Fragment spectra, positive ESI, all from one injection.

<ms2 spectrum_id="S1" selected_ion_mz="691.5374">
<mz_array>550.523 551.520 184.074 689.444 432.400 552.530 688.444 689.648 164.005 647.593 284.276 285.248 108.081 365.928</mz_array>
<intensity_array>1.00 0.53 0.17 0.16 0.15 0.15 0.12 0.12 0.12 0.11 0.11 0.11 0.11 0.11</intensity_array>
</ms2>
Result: By mass alone: 108.081 C7H10N+. No formula scored well. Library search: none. tR 12.1 min.

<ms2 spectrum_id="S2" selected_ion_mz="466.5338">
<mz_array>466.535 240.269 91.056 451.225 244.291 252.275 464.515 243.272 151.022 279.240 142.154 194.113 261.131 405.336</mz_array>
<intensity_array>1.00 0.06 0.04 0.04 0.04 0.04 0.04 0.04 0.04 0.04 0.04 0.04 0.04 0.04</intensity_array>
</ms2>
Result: Tentative composition C32H68N+. tR 12.9 min.

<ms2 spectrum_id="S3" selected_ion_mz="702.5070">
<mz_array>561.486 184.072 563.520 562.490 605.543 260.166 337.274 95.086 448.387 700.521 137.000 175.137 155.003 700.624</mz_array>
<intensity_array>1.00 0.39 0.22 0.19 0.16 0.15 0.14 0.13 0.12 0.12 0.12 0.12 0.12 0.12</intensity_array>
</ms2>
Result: Composition C38H73NO8P+; not identified further. tR 12.8 min.

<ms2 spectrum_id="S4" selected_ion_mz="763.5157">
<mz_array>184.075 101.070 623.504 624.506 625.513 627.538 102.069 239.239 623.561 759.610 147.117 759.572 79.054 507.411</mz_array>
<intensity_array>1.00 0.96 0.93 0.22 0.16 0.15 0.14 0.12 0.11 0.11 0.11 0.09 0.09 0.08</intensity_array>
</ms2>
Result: By mass alone: 147.117 C11H15+, 79.054 C6H7+. No formula scored well. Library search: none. tR 12.2 min.

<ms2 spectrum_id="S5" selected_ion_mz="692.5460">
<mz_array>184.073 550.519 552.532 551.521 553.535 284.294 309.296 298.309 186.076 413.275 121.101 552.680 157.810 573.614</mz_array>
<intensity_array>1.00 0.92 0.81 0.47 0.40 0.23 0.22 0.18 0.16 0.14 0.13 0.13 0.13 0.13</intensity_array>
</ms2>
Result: By mass alone: 121.101 C9H13+. No formula scored well. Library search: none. tR 13.3 min.

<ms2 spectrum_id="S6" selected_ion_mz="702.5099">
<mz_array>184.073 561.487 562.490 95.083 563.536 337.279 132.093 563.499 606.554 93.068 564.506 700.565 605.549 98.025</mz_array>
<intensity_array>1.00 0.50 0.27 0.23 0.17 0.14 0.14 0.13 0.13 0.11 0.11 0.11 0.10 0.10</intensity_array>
<ann>"" "C36H65O4+" "" "" "" "" "" "" "" "" "" "" "" "C4H4NO2+"</ann>
</ms2>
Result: Tentative composition C38H73NO8P+. Class: Glycerophospholipids. tR 12.3 min.

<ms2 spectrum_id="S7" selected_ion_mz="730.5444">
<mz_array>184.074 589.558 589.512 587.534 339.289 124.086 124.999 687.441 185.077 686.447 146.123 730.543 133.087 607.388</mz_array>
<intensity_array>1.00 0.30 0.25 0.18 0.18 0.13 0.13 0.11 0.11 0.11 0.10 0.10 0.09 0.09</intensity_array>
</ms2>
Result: By mass alone: 133.087 C6H13O3+, 124.086 C6H10N3+. No formula scored well. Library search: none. tR 12.3 min.

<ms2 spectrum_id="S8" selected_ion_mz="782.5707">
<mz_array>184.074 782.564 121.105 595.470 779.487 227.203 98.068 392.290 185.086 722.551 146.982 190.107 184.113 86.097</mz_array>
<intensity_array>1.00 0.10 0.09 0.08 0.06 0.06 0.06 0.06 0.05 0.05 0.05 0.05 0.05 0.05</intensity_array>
<ann>"" "C44H81NO8P+ precursor" "" "C32H68O7P+" "" "" "" "" "" "C42H77NO6P+" "" "C8H16NO4+" "C13H14N+" "C5H12N+"</ann>
</ms2>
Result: Likely formula C44H80NO8P ([M+H]+, ion C44H81NO8P+). tR 13.0 min.

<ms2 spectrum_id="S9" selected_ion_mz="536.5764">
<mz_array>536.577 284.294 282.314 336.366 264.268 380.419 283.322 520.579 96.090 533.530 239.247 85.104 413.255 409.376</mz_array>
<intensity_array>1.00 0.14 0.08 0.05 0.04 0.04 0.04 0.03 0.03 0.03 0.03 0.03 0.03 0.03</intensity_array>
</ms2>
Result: Tentative composition C36H74NO+. tR 12.9 min.

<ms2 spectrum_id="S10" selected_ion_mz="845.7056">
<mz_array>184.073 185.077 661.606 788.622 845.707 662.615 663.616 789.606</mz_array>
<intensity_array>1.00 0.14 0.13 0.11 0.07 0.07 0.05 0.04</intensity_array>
<ann>"" "" "" "" "C48H98N2O7P+ precursor" "" "C38H84N2O4P+" ""</ann>
</ms2>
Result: Tentative composition C48H98N2O7P+. This scan alone may not settle the call. tR 13.2 min.

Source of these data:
Organism or sample type: Homo sapiens sputum microbiota with fermented food microbes
MS platform: maXis
Material: cystic fibrosis sputum
Treatment: co-culture with fermented food FF10
Data set: CF Sputum vs. Food
